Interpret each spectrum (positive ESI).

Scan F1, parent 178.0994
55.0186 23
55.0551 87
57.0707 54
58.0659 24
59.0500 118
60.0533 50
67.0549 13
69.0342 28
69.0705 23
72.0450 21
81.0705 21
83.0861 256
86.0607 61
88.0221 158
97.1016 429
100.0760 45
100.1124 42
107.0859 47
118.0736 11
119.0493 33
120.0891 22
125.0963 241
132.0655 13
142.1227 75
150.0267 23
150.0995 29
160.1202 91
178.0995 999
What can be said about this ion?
Tentatively 8-chlorooctanamide, NC(=O)CCCCCCCCl (C8H16ClNO, [M+H]+). Observed at 8.6 min.
Peak assignments: 55.0186 C3H3O+ (loss of C5H14ClN); 55.0551 C4H7+ (loss of C4H10ClNO); 57.0707 C4H9+ (loss of C4H8ClNO); 58.0659 C3H8N+ (loss of C5H9ClO); 59.0500 C3H7O+ (loss of C5H10ClN); 69.0342 C4H5O+ (loss of C4H12ClN); 69.0705 C5H9+ (loss of C3H8ClNO); 72.0450 C3H6NO+ (loss of C5H11Cl); 81.0705 C6H9+ (loss of C2H8ClNO); 83.0861 C6H11+ (loss of C2H6ClNO); 86.0607 C4H8NO+ (loss of C4H9Cl); 97.1016 C7H13+ (loss of CH4ClNO); 100.0760 C5H10NO+ (loss of C3H7Cl); 100.1124 C6H14N+ (loss of C2H3ClO); 142.1227 C8H16NO+ (loss of HCl); 178.0995 precursor
Possible structures for C8H16ClNO [M+H]+ (probability): 8-chlorooctanamide, NC(=O)CCCCCCCCl 0.59; other 0.41

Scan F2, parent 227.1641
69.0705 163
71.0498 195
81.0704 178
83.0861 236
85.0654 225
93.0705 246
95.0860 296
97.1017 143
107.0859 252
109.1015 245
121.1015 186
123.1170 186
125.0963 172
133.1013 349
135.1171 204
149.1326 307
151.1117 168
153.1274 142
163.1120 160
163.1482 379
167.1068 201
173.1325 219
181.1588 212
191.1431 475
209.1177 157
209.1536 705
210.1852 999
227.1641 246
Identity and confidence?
Ion C13H23O3+, likely [M+H]+ of C13H22O3; structure open. Observed at 8.5 min.
Peak assignments: 69.0705 C5H9+ (loss of C8H14O3); 71.0498 C4H7O+ (loss of C9H16O2); 81.0704 C6H9+ (loss of C7H14O3); 83.0861 C6H11+ (loss of C7H12O3); 85.0654 C5H9O+ (loss of C8H14O2); 93.0705 C7H9+ (loss of C6H14O3); 95.0860 C7H11+ (loss of C6H12O3); 97.1017 C7H13+ (loss of C6H10O3); 107.0859 C8H11+ (loss of C5H12O3); 109.1015 C8H13+ (loss of C5H10O3); 121.1015 C9H13+ (loss of C4H10O3); 123.1170 C9H15+ (loss of C4H8O3); 125.0963 C8H13O+ (loss of C5H10O2); 133.1013 C10H13+ (loss of C3H10O3); 135.1171 C10H15+ (loss of C3H8O3); 149.1326 C11H17+ (loss of C2H6O3); 151.1117 C10H15O+ (loss of C3H8O2); 153.1274 C10H17O+ (loss of C3H6O2); 163.1120 C11H15O+ (loss of C2H8O2); 163.1482 C12H19+ (loss of CH2O2 + H2O); 167.1068 C10H15O2+ (loss of C3H8O); 173.1325 C13H17+ (loss of 3 H2O); 181.1588 C12H21O+ (loss of CH2O2); 191.1431 C13H19O+ (loss of 2 H2O); 209.1536 C13H21O2+ (loss of H2O); 227.1641 precursor

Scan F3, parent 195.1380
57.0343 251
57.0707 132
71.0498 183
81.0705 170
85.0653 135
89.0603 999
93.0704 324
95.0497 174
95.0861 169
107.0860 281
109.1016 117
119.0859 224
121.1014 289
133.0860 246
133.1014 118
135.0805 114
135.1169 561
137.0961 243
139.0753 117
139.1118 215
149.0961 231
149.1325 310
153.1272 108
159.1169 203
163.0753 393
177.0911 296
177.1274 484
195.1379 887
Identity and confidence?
Ion C12H19O2+, likely [M+H]+ of C12H18O2; structure open. Observed at 8.6 min.
Peak assignments: 57.0343 C3H5O+ (loss of C9H14O); 57.0707 C4H9+ (loss of C8H10O2); 71.0498 C4H7O+ (loss of C8H12O); 81.0705 C6H9+ (loss of C6H10O2); 85.0653 C5H9O+ (loss of C7H10O); 93.0704 C7H9+ (loss of C5H10O2); 95.0497 C6H7O+ (loss of C6H12O); 95.0861 C7H11+ (loss of C5H8O2); 107.0860 C8H11+ (loss of C4H8O2); 109.1016 C8H13+ (loss of C4H6O2); 119.0859 C9H11+ (loss of C3H8O2); 121.1014 C9H13+ (loss of C3H6O2); 133.1014 C10H13+ (loss of C2H6O2); 135.0805 C9H11O+ (loss of C3H8O); 135.1169 C10H15+ (loss of C2H4O2); 137.0961 C9H13O+ (loss of C3H6O); 139.0753 C8H11O2+ (loss of C4H8); 139.1118 C9H15O+ (loss of C3H4O); 149.0961 C10H13O+ (loss of C2H6O); 149.1325 C11H17+ (loss of CH2O2); 153.1272 C10H17O+ (loss of C2H2O); 159.1169 C12H15+ (loss of 2 H2O); 177.1274 C12H17O+ (loss of H2O); 195.1379 precursor

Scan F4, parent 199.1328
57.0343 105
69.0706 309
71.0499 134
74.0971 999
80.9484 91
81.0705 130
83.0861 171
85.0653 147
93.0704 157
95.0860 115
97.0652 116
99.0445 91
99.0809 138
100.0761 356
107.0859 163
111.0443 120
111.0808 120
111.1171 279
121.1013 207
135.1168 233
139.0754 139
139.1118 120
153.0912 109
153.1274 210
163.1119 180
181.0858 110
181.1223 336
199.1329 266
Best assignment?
Ion C11H19O3+, likely [M+H]+ of C11H18O3; structure open. Observed at 8.4 min.
Peak assignments: 57.0343 C3H5O+ (loss of C8H14O2); 69.0706 C5H9+ (loss of C6H10O3); 71.0499 C4H7O+ (loss of C7H12O2); 81.0705 C6H9+ (loss of C5H10O3); 83.0861 C6H11+ (loss of C5H8O3); 85.0653 C5H9O+ (loss of C6H10O2); 93.0704 C7H9+ (loss of C4H10O3); 95.0860 C7H11+ (loss of C4H8O3); 97.0652 C6H9O+ (loss of C5H10O2); 99.0445 C5H7O2+ (loss of C6H12O); 99.0809 C6H11O+ (loss of C5H8O2); 107.0859 C8H11+ (loss of C3H8O3); 111.0443 C6H7O2+ (loss of C5H12O); 111.0808 C7H11O+ (loss of C4H8O2); 111.1171 C8H15+ (loss of C3H4O3); 121.1013 C9H13+ (loss of C2H6O3); 135.1168 C10H15+ (loss of CH2O2 + H2O); 139.0754 C8H11O2+ (loss of C3H8O); 139.1118 C9H15O+ (loss of C2H4O2); 153.0912 C9H13O2+ (loss of C2H6O); 153.1274 C10H17O+ (loss of CH2O2); 163.1119 C11H15O+ (loss of 2 H2O); 181.1223 C11H17O2+ (loss of H2O); 199.1329 precursor

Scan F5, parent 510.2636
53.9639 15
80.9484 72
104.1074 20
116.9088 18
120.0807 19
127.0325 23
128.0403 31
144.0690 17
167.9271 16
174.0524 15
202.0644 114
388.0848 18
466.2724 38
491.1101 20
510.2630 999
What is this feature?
Fragments with one fitting formula: 120.0807 C8H10N+, 104.1074 C5H14NO+. Often a marker: 120.0807 (phenylalanine immonium), 104.1074 (choline); isomers are possible. No confident formula. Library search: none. Observed at 8.5 min.

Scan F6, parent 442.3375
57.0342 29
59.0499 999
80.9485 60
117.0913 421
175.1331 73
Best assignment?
[M+NH4]+ of C21H44O8, probably PPG (7), CC(O)COC(C)COC(C)COC(C)COC(C)COC(C)COC(C)CO. Observed at 8.5 min.
Peak assignments: 59.0499 C3H7O+; 117.0913 C6H13O2+; 175.1331 C9H19O3+
Possible structures for C21H44O8 [M+NH4]+ (probability): PPG (7), CC(O)COC(C)COC(C)COC(C)COC(C)COC(C)COC(C)CO 0.84; CC(O)COCC(C)OCC(C)OCC(C)OCC(C)OCC(C)OCC(C)O 0.03; other 0.13

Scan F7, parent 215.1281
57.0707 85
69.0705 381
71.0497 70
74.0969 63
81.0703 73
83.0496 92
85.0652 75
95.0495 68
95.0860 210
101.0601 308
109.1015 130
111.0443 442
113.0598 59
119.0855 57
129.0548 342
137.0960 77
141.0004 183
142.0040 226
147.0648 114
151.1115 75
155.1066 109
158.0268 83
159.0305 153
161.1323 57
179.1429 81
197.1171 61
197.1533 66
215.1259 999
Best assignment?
Neutral losses: H2O to 197.1171, C2H4O2 to 155.1066, CH2O2 + H2O to 151.1115, C6H10O4 to 69.0705. Fragments with one fitting formula: 137.0960 C9H13O+, 129.0548 C6H9O3+, 113.0598 C6H9O2+, 111.0443 C6H7O2+, 109.1015 C8H13+, 101.0601 C5H9O2+, 95.0860 C7H11+, 95.0495 C6H7O+, 85.0652 C5H9O+, 83.0496 C5H7O+, 81.0703 C6H9+, 74.0969 C4H12N+, 71.0497 C4H7O+, 69.0705 C5H9+. No confident formula. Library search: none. Observed at 8.4 min.

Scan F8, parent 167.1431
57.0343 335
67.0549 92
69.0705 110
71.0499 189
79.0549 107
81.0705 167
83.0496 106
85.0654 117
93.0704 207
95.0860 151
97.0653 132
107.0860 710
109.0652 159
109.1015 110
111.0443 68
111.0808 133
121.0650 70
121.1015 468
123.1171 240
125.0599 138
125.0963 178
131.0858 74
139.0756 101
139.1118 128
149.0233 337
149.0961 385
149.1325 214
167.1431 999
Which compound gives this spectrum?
Ion C11H19O+, likely [M+H]+ of C11H18O; structure open. Observed at 8.6 min.
Peak assignments: 57.0343 C3H5O+ (loss of C8H14); 67.0549 C5H7+ (loss of C6H12O); 69.0705 C5H9+ (loss of C6H10O); 71.0499 C4H7O+ (loss of C7H12); 79.0549 C6H7+ (loss of C5H12O); 81.0705 C6H9+ (loss of C5H10O); 83.0496 C5H7O+ (loss of C6H12); 85.0654 C5H9O+ (loss of C6H10); 93.0704 C7H9+ (loss of C4H10O); 95.0860 C7H11+ (loss of C4H8O); 97.0653 C6H9O+ (loss of C5H10); 107.0860 C8H11+ (loss of C3H8O); 109.0652 C7H9O+ (loss of C4H10); 109.1015 C8H13+ (loss of C3H6O); 111.0808 C7H11O+ (loss of C4H8); 121.1015 C9H13+ (loss of C2H6O); 123.1171 C9H15+ (loss of C2H4O); 125.0963 C8H13O+ (loss of C3H6); 139.1118 C9H15O+ (loss of C2H4); 149.1325 C11H17+ (loss of H2O); 167.1431 precursor
Possible structures for C11H18O [M+H]+ (probability): Nopol, CC1(C)C2CC=C(CCO)C1C2 0.12; other 0.88

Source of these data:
Study organism: Bathymodiolus antarcticus|1684310
Instrument: Q Exactive
Study design: Spatial metabolomics of deep-sea mussel gill tissue hosting intracellular symbiotic bacteria. The UPLC-MS/MS assay profiles gill filament extracts from several Bathymodiolus and related mussel species, alongside blanks.
Preparation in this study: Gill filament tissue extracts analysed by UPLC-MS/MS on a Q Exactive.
Material: gill filament
Data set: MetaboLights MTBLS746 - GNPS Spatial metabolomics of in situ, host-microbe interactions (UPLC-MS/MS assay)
